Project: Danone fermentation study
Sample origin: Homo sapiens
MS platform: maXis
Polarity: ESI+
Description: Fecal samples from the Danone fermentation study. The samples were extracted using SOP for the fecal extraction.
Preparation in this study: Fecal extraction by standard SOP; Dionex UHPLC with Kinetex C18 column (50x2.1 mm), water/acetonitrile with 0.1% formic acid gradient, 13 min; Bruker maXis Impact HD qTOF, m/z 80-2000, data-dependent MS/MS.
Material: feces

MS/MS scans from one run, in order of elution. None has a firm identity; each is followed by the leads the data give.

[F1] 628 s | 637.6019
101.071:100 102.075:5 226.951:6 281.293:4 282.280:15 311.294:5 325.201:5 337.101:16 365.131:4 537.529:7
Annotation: Likely inorganic or metal-containing ion. A better scan would help confirm this. Estimated probability 0.75.

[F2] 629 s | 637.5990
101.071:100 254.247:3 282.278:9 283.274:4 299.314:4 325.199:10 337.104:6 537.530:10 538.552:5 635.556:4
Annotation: Likely inorganic or metal-containing ion. A better scan would help confirm this. Estimated probability 0.78.

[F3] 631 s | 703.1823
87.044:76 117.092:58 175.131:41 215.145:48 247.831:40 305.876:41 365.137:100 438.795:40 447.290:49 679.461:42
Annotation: By mass alone: 87.044 C4H7O2+. No confident formula. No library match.
